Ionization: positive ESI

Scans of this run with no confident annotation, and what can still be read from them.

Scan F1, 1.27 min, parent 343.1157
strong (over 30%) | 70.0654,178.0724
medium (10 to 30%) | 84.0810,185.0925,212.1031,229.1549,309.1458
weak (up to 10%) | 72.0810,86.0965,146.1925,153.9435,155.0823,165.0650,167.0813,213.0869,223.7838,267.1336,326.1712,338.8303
By mass alone: 86.0965 C5H12N+, 84.0810 C5H10N+, 70.0654 C4H8N+.

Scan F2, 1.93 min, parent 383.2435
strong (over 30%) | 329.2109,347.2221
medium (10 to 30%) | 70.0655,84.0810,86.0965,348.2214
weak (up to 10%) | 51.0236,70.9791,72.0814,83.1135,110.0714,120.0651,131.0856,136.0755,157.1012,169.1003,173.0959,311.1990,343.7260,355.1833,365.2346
Tentative formulas, best first: C22H31N4O2+, score 0.80. If right, neutral C22H30N4O2, [M+H]+. Under C22H31N4O2+: assigned ions: 365.2346 C22H29N4O+, 347.2221 C22H27N4+, 173.0959 C12H13O+, 157.1012 C12H13+, 136.0755 C8H10NO+, 131.0856 C10H11+, 110.0714 C5H8N3+, 86.0965 C5H12N+, 84.0810 C5H10N+, 72.0814 C4H10N+, 70.0655 C4H8N+, 51.0236 C4H3+. Neutral losses: 2 H2O to 347.2221.

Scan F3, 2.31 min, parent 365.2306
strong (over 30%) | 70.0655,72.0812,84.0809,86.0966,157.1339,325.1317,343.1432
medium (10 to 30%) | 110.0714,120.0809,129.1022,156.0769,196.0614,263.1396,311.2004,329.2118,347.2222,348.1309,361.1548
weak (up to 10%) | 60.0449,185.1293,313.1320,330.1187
Neutral losses: 3 H2O to 311.2004. By mass alone: 157.1339 C8H17N2O+, 156.0769 C6H10N3O2+, 129.1022 C6H13N2O+, 120.0809 C8H10N+, 110.0714 C5H8N3+, 86.0966 C5H12N+, 84.0809 C5H10N+, 72.0812 C4H10N+, 70.0655 C4H8N+, 60.0449 C2H6NO+.

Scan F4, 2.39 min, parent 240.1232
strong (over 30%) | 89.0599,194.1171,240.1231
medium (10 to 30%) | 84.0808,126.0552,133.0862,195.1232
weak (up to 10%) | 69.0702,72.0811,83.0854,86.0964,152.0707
C12H18NO4+; most likely C12H17NO4 as [M+H]+. No structure assigned. This scan alone may not settle the call.
Peaks:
69.0702 = C5H9+ (C7H9NO4 lost)
72.0811 = C4H10N+ (C8H8O4 lost)
83.0854 = C6H11+ (C6H7NO4 lost)
84.0808 = C5H10N+ (C7H8O4 lost)
86.0964 = C5H12N+ (C7H6O4 lost)
89.0599 = C4H9O2+ (C8H9NO2 lost)
126.0552 = C6H8NO2+ (C6H10O2 lost)
133.0862 = C6H13O3+ (C6H5NO lost)
152.0707 = C8H10NO2+ (C4H8O2 lost)
194.1171 = C11H16NO2+ (CH2O2 lost)
240.1231 = C12H18NO4+ precursor

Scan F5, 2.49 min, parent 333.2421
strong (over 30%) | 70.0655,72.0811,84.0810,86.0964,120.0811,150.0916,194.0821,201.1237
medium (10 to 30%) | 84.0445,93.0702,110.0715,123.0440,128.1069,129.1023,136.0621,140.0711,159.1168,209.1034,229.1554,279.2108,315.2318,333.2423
Neutral losses: H2O to 315.2318, 3 H2O to 279.2108. By mass alone: 159.1168 C12H15+, 129.1023 C6H13N2O+, 128.1069 C7H14NO+, 123.0440 C7H7O2+, 120.0811 C8H10N+, 110.0715 C5H8N3+, 93.0702 C7H9+, 86.0964 C5H12N+, 84.0810 C5H10N+, 84.0445 C4H6NO+, 72.0811 C4H10N+, 70.0655 C4H8N+.

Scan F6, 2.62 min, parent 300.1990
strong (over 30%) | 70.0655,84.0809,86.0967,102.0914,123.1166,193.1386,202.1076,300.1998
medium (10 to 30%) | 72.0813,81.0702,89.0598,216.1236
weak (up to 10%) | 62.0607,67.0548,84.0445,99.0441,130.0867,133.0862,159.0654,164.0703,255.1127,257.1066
By mass alone: 130.0867 C6H12NO2+, 123.1166 C9H15+, 102.0914 C5H12NO+, 99.0441 C5H7O2+, 89.0598 C4H9O2+, 86.0967 C5H12N+, 84.0809 C5H10N+, 84.0445 C4H6NO+, 81.0702 C6H9+, 72.0813 C4H10N+, 70.0655 C4H8N+, 67.0548 C5H7+, 62.0607 C2H8NO+.

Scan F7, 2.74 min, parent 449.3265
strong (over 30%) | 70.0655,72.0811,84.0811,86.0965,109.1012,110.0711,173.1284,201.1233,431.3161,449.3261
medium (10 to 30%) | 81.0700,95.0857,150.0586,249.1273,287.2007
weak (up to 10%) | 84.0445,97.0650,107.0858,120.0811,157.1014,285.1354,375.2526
Tentative formulas, best first: C28H41N4O+, score 0.08. Neutral losses: H2O to 431.3161. By mass alone: 157.1014 C12H13+, 120.0811 C8H10N+, 110.0711 C5H8N3+, 109.1012 C8H13+, 107.0858 C8H11+, 97.0650 C6H9O+, 95.0857 C7H11+, 86.0965 C5H12N+, 84.0811 C5H10N+, 84.0445 C4H6NO+, 81.0700 C6H9+, 72.0811 C4H10N+, 70.0655 C4H8N+.

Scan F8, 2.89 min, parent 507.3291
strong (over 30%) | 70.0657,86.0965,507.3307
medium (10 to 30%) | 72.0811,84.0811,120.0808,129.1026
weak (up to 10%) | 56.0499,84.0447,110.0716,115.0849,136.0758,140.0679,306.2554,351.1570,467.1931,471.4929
By mass alone: 136.0758 C8H10NO+, 129.1026 C6H13N2O+, 120.0808 C8H10N+, 86.0965 C5H12N+, 84.0811 C5H10N+, 84.0447 C4H6NO+, 72.0811 C4H10N+, 70.0657 C4H8N+, 56.0499 C3H6N+.

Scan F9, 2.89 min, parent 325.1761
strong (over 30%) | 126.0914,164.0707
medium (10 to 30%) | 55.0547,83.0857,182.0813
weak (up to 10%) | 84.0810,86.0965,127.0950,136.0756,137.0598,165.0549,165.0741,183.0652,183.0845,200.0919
Ion formula probably C16H25N2O5+.
Peaks:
55.0547 = C4H7+
83.0857 = C6H11+
126.0914 = C7H12NO+ (C9H13NO4 lost)
136.0756 = C8H10NO+ (C8H15NO4 lost)
164.0707 = C9H10NO2+ (C7H15NO3 lost)
165.0549 = C9H9O3+ (C7H16N2O2 lost)
182.0813 = C9H12NO3+ (C7H13NO2 lost)
200.0919 = C9H14NO4+ (C7H11NO lost)

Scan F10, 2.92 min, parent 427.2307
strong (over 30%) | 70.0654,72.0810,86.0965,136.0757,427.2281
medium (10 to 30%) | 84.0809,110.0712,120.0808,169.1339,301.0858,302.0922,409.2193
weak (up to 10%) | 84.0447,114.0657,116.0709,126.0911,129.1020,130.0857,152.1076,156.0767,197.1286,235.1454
Tentative formulas, best first: C18H31N6O6+, score 0.15. Neutral losses: H2O to 409.2193. By mass alone: 169.1339 C9H17N2O+, 156.0767 C6H10N3O2+, 152.1076 C9H14NO+, 136.0757 C8H10NO+, 120.0808 C8H10N+, 116.0709 C5H10NO2+, 114.0657 C4H8N3O+, 110.0712 C5H8N3+, 86.0965 C5H12N+, 84.0809 C5H10N+, 84.0447 C4H6NO+, 72.0810 C4H10N+, 70.0654 C4H8N+.

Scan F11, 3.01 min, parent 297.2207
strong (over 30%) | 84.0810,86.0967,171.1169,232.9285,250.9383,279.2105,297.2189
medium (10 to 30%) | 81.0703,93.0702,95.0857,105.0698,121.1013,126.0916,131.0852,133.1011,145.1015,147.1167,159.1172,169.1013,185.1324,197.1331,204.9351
Neutral losses: H2O to 279.2105. By mass alone: 171.1169 C13H15+, 169.1013 C13H13+, 159.1172 C12H15+, 147.1167 C11H15+, 145.1015 C11H13+, 133.1011 C10H13+, 131.0852 C10H11+, 121.1013 C9H13+, 105.0698 C8H9+, 95.0857 C7H11+, 93.0702 C7H9+, 86.0967 C5H12N+, 84.0810 C5H10N+, 81.0703 C6H9+.

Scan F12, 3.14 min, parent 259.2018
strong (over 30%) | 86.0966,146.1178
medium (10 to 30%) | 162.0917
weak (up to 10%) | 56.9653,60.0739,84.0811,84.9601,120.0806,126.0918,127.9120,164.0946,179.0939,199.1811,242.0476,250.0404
Tentatively Leu-leu-ome, COC(=O)C(CC(C)C)NC(=O)C(N)CC(C)C or a related isomer (C13H26N2O3, [M+H]+). Class: Carboxylic acids and derivatives.
Peaks:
84.0811 = C5H10N+ (C8H17NO3 lost)
86.0966 = C5H12N+ (C8H15NO3 lost)
146.1178 = C7H16NO2+ (C6H11NO lost)
Structure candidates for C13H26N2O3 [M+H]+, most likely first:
Leu-leu-ome, COC(=O)C(CC(C)C)NC(=O)C(N)CC(C)C, p=0.51
other, p=0.49

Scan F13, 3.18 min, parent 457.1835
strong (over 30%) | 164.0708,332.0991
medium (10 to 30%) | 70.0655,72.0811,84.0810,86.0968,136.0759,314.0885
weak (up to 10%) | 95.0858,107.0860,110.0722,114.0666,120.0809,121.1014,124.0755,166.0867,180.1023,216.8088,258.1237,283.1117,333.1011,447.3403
By mass alone: 136.0759 C8H10NO+, 86.0968 C5H12N+, 84.0810 C5H10N+, 72.0811 C4H10N+, 70.0655 C4H8N+.

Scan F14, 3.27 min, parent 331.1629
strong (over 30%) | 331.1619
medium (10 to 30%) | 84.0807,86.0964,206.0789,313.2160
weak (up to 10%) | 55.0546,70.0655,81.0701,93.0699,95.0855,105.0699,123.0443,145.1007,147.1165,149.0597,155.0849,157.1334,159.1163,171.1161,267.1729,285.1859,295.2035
By mass alone: 159.1163 C12H15+, 155.0849 C12H11+, 147.1165 C11H15+, 145.1007 C11H13+, 123.0443 C7H7O2+, 105.0699 C8H9+, 95.0855 C7H11+, 93.0699 C7H9+, 86.0964 C5H12N+, 84.0807 C5H10N+, 81.0701 C6H9+, 70.0655 C4H8N+, 55.0546 C4H7+.

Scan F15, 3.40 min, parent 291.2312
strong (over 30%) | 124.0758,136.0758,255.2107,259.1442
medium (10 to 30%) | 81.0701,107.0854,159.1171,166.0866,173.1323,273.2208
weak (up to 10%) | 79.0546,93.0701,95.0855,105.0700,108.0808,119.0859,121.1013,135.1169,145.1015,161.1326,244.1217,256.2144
C19H31O2+; most likely C19H30O2 as [M+H]+. No structure assigned. Much of the strong signal is not assigned to this ion.

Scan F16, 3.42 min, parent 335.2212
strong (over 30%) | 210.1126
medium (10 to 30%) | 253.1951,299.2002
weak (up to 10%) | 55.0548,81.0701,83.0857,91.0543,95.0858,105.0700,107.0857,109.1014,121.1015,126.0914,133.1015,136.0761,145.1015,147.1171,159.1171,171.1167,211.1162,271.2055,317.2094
C20H31O4+; most likely C20H30O4 as [M+H]+. No structure assigned. Much of the strong signal is not assigned to this ion.

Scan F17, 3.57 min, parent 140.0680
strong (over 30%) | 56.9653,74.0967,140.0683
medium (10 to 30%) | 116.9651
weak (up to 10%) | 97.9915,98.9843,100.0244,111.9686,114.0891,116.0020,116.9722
Ion formula probably C5H11NNaO2+. The call may need more than this one scan. Much of the strong signal is not assigned to this ion.

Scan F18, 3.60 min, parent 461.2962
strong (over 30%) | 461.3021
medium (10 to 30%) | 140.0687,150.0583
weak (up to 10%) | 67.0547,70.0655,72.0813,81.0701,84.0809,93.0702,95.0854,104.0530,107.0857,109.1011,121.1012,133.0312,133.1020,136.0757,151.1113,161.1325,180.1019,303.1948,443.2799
By mass alone: 161.1325 C12H17+, 136.0757 C8H10NO+, 133.1020 C10H13+, 121.1012 C9H13+, 109.1011 C8H13+, 107.0857 C8H11+, 95.0854 C7H11+, 93.0702 C7H9+, 84.0809 C5H10N+, 81.0701 C6H9+, 72.0813 C4H10N+, 70.0655 C4H8N+, 67.0547 C5H7+.

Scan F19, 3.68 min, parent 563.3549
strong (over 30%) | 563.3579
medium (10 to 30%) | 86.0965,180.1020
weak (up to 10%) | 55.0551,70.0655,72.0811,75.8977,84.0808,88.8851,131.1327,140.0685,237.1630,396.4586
By mass alone: 86.0965 C5H12N+, 84.0808 C5H10N+, 72.0811 C4H10N+, 70.0655 C4H8N+.

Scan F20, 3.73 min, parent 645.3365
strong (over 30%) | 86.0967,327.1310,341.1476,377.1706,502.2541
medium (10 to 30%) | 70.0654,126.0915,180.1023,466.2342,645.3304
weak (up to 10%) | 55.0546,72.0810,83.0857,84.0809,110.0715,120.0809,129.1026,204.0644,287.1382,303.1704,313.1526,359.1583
By mass alone: 129.1026 C6H13N2O+, 126.0915 C7H12NO+, 120.0809 C8H10N+, 86.0967 C5H12N+, 84.0809 C5H10N+, 83.0857 C6H11+, 72.0810 C4H10N+, 70.0654 C4H8N+, 55.0546 C4H7+.

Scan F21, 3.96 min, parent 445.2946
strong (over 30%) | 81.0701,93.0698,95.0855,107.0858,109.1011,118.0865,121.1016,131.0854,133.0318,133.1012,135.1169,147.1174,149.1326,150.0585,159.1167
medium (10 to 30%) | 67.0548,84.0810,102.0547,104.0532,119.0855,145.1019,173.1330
By mass alone: 173.1330 C13H17+, 159.1167 C12H15+, 149.1326 C11H17+, 147.1174 C11H15+, 145.1019 C11H13+, 135.1169 C10H15+, 133.1012 C10H13+, 131.0854 C10H11+, 121.1016 C9H13+, 119.0855 C9H11+, 118.0865 C5H12NO2+, 109.1011 C8H13+, 107.0858 C8H11+, 102.0547 C4H8NO2+, 95.0855 C7H11+, 93.0698 C7H9+, 84.0810 C5H10N+, 81.0701 C6H9+, 67.0548 C5H7+.

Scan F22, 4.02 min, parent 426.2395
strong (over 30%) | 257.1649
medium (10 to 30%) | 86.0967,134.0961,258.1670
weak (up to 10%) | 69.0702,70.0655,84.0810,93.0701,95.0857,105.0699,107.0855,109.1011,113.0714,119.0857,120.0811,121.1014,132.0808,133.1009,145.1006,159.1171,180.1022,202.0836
Ion formula probably C24H32N3O4+. This scan alone may not settle the call.
Peaks:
86.0967 = C5H12N+
95.0857 = C7H11+
121.1014 = C9H13+
134.0961 = C9H12N+
257.1649 = C16H21N2O+ (C8H11NO3 lost)
